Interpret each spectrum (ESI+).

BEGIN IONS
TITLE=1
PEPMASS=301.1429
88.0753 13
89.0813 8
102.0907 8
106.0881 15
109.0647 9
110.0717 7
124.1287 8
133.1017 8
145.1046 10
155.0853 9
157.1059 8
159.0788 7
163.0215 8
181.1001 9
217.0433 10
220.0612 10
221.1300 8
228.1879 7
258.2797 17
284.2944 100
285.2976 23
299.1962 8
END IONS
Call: Small ions: 106.0881 C4H12NO2+, 88.0753 C4H10NO+. Formula: undetermined. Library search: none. It comes off at 354 s.

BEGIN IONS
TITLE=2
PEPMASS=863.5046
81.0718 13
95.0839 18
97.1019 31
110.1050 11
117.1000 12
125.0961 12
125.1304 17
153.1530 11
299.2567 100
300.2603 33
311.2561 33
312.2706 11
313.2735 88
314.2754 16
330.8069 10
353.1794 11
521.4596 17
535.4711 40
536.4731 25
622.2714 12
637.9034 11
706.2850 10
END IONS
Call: Small ions: 97.1019 C7H13+, 81.0718 C6H9+. Formula: undetermined. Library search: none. It comes off at 469 s.

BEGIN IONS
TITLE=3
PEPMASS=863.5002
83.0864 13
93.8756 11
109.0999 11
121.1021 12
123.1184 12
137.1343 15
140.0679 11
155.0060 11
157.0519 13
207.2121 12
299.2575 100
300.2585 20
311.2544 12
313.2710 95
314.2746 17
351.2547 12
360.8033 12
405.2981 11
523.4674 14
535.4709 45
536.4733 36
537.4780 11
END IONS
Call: Small ions: 137.1343 C10H17+, 123.1184 C9H15+, 121.1021 C9H13+, 83.0864 C6H11+. Formula: undetermined. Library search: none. It comes off at 501 s.

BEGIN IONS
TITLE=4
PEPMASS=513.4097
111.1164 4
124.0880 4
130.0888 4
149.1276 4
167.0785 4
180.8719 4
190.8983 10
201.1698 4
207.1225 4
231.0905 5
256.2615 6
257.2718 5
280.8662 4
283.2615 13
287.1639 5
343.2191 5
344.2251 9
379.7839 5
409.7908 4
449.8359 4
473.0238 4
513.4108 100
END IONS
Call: Small ions: 111.1164 C8H15+. Formula: undetermined. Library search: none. It comes off at 613 s.

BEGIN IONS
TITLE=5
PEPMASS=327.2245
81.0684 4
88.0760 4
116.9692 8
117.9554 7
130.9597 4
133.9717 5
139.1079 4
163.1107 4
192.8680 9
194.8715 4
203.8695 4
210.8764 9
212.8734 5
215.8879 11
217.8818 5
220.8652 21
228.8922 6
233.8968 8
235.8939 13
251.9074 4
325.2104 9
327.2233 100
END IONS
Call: Small ions: 88.0760 C4H10NO+. Formula: undetermined. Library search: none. It comes off at 669 s.

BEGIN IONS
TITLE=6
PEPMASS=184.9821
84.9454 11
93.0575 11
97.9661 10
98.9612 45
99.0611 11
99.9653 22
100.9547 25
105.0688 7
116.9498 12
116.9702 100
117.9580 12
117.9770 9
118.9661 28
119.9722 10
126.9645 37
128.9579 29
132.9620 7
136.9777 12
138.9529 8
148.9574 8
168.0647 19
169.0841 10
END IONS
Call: Neutral losses: CH4S to 136.9777. Formula: undetermined. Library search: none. It comes off at 682 s.

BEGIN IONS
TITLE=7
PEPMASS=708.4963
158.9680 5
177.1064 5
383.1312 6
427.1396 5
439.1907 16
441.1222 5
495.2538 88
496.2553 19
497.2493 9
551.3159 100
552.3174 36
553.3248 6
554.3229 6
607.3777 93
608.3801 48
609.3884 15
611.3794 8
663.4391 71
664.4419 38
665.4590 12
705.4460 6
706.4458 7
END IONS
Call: Neutral losses: C2H7N to 663.4391. Ranked ion formulas (unconfirmed): C40H71NO7P+ (score 0.15, explains 87%). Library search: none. It comes off at 698 s.

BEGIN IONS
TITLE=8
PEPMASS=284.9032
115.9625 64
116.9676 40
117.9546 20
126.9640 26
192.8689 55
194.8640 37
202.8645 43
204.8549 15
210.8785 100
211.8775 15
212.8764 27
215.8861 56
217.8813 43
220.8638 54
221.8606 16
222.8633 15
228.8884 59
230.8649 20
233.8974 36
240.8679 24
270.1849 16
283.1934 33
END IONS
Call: Likely inorganic or metal-containing ion. Confidence 0.80. It comes off at 719 s.

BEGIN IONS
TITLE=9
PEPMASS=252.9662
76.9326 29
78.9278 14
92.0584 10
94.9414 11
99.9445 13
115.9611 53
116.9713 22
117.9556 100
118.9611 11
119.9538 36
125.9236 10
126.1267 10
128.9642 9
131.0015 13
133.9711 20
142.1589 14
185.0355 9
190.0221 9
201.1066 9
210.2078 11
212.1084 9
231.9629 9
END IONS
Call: Neutral losses: C6H8O6 to 76.9326. Formula: undetermined. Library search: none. It comes off at 728 s.

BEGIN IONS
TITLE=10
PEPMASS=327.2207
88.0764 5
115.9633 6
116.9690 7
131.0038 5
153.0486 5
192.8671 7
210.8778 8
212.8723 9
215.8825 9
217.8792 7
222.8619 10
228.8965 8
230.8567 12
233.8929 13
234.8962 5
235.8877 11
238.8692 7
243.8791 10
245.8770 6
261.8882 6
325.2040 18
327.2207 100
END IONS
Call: Small ions: 88.0764 C4H10NO+. Formula: undetermined. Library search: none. It comes off at 731 s.

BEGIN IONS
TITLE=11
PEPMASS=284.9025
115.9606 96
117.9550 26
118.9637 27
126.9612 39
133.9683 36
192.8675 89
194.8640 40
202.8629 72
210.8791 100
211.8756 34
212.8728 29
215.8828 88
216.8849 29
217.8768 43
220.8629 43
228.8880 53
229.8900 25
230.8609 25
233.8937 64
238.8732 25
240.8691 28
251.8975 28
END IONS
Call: Likely inorganic or metal-containing ion. Confidence 0.80. It comes off at 751 s.

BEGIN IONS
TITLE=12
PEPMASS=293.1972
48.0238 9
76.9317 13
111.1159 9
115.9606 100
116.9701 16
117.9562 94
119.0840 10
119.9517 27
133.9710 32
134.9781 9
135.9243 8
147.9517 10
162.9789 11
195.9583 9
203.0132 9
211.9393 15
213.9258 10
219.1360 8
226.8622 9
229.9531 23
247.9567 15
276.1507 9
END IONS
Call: Small ions: 111.1159 C8H15+. Formula: undetermined. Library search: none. It comes off at 768 s.

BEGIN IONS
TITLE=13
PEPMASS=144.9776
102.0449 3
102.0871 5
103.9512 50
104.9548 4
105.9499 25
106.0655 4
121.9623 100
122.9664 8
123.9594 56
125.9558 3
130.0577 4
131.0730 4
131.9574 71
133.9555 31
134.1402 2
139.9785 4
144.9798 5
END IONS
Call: Likely inorganic or metal-containing ion. Confidence 0.80. It comes off at 840 s.

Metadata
Source given for the study: environmental samples
Acquired on: maXis
Preparation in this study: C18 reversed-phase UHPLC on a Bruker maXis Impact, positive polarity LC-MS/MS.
Sample metadata: material: bacterial isolate; setting: cave
Project: Cave Bacteria Metabolic Profiling
